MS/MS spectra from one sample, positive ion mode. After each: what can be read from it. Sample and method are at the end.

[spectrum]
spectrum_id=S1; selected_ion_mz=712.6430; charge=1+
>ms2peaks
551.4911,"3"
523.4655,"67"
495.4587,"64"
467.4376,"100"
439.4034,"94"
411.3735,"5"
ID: Ion formula probably C43H86NO6+. Retention 25.8 min.

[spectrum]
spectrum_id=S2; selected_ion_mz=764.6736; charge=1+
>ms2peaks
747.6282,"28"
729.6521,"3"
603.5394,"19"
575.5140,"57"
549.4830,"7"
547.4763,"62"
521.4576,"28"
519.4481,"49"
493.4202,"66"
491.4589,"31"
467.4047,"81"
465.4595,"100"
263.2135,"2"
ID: Composition C47H90NO6+; not identified further. Retention 25.8 min.

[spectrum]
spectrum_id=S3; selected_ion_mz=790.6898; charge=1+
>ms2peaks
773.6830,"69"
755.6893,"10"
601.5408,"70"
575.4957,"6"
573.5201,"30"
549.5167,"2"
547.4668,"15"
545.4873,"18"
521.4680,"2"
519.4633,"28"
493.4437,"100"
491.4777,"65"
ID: Ion formula probably C49H92NO6+. Retention 25.9 min.

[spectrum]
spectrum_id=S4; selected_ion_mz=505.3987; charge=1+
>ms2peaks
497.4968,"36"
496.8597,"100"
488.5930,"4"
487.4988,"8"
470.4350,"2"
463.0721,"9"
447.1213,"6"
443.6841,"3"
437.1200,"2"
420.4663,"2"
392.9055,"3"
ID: Reads as siloxane background ion. A better scan would help confirm this. Confidence 0.93. Retention 25.9 min.

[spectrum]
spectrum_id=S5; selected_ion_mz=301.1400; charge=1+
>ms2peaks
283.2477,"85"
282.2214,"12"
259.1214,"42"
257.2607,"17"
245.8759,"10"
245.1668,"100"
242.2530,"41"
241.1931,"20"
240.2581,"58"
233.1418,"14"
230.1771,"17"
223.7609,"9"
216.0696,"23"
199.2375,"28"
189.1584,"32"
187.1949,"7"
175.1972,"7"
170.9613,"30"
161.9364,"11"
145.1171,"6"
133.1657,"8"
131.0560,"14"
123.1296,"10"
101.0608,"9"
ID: Ion formula probably C16H22NaO4+. A better scan would help confirm this. Retention 26.0 min.

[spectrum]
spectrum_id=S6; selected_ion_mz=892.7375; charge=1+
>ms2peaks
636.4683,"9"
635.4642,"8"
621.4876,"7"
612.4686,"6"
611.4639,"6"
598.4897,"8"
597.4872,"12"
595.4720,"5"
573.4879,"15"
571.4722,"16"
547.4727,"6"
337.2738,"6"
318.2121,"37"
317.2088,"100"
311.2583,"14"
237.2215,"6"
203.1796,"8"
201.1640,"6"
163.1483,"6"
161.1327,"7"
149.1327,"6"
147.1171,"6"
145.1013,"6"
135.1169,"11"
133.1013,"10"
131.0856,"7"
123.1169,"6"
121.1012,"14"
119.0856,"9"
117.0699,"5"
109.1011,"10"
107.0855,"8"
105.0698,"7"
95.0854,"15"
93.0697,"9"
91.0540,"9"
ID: Composition C57H98NO6+; not identified further. Retention 26.1 min.

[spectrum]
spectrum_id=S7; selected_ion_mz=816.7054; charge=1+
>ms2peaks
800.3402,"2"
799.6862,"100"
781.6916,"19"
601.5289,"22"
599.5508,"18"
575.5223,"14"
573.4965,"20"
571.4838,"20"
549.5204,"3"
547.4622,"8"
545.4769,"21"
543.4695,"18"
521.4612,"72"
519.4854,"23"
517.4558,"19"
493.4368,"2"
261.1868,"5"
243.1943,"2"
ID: Composition C51H94NO6+; not identified further. Retention 26.1 min.

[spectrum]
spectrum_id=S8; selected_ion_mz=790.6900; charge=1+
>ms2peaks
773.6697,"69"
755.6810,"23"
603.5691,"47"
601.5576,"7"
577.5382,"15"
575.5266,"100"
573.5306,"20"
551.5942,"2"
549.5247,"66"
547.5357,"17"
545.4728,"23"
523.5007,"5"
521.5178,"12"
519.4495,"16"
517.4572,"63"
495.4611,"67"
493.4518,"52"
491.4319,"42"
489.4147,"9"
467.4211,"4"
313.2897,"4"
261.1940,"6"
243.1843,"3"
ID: Ion formula probably C49H92NO6+. Likely class: Glycerolipids. Confidence 0.76. Retention 26.2 min.
Assigned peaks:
  489.4147 C28H57O6+
  491.4319 C28H59O6+
  549.5247 C36H69O3+
  601.5576 C40H73O3+
  603.5691 C40H75O3+
  755.6810 C49H89NO4+•

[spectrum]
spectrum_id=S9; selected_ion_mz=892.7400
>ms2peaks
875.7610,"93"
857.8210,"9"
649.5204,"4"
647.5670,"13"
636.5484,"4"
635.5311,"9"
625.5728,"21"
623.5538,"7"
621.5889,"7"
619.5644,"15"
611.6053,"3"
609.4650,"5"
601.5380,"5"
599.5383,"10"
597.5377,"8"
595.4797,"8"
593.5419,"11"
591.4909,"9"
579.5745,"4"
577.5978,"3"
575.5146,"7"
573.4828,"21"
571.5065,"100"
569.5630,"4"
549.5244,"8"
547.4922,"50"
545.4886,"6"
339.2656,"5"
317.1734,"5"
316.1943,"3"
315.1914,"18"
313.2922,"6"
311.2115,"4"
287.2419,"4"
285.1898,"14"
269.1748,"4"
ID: C57H98NO6+; most likely C57H94O6 as [M+NH4]+. No structure assigned. A better scan would help confirm this. Confidence 0.82. Retention 26.3 min.
Assigned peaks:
  317.1734 C19H25O4+
  547.4922 C32H67O6+
  549.5244 C36H69O3+
  569.5630 C40H73O+
  571.5065 C38H67O3+
  597.5377 C44H69+
  599.5383 C40H71O3+
  601.5380 C36H73O6+
  619.5644 C40H75O4+
  625.5728 C46H73+

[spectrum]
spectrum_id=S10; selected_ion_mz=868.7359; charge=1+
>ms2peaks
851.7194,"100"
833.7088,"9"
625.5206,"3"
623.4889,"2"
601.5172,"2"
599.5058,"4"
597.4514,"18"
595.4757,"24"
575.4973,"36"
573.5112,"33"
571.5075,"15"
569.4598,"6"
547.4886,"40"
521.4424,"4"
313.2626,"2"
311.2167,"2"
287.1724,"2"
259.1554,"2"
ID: Ion formula probably C55H98NO6+. Retention 26.3 min.

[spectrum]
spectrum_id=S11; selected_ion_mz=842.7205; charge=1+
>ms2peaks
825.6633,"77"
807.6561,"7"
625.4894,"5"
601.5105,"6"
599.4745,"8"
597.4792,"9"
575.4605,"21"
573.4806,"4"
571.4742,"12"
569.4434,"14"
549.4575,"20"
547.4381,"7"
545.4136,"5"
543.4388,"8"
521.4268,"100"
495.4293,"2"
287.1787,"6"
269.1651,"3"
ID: Ion formula probably C53H96NO6+. Much of the strong signal is not assigned to this ion. Retention 26.3 min.

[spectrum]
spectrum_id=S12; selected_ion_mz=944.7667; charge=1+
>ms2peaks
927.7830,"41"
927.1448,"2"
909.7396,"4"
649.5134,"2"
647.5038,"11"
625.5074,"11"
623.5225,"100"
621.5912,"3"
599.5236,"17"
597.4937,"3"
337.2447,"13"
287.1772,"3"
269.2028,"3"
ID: C61H102NO6+; most likely C61H98O6 as [M+NH4]+. No structure assigned. Likely class: Glycerolipids. A better scan would help confirm this. Confidence 0.92. Retention 26.4 min.
Assigned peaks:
  599.5236 C36H71O6+
  623.5225 C38H71O6+
  625.5074 C40H67NO4+•
  647.5038 C43H67O4+

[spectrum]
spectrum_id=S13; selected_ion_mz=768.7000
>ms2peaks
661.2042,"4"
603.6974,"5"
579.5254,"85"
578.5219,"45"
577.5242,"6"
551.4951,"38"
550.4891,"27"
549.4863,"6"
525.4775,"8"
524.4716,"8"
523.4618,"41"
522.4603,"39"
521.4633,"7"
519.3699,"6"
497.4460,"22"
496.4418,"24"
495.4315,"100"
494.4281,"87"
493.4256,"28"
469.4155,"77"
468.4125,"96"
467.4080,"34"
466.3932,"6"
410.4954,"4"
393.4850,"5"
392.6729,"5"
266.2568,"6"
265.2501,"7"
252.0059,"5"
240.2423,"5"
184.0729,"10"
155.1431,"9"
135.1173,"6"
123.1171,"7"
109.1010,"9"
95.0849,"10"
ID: By mass alone: 155.1431 C10H19O+, 135.1173 C10H15+, 123.1171 C9H15+, 109.1010 C8H13+, 95.0849 C7H11+. Formula: undetermined. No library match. Retention 26.4 min.

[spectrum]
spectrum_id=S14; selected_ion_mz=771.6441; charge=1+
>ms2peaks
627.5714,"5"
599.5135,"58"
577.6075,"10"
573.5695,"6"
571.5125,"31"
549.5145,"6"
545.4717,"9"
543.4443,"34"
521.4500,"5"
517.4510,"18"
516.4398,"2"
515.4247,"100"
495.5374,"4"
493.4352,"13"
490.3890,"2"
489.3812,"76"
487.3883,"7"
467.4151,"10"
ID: Composition C47H88NaO6+; not identified further. A better scan would help confirm this. Retention 26.5 min.

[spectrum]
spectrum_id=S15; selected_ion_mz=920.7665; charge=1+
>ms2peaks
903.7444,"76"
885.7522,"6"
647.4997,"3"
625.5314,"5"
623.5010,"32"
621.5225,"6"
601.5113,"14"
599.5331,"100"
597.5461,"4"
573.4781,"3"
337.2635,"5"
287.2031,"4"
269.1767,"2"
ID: Ion formula probably C59H102NO6+. Retention 26.5 min.

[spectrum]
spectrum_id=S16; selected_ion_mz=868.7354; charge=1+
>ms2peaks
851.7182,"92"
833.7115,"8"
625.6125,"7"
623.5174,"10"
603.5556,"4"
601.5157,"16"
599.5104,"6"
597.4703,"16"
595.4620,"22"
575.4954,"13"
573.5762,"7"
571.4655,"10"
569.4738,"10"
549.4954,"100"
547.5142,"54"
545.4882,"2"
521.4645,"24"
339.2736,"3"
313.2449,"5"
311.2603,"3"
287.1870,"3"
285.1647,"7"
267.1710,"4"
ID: Ion formula probably C55H98NO6+. Retention 26.5 min.

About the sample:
Organism or sample type: Homo sapiens
Mass spectrometer: LTQ Velos ETD
Material: blood plasma
Method: LC-MS/MS lipidomics, positive mode
Clinical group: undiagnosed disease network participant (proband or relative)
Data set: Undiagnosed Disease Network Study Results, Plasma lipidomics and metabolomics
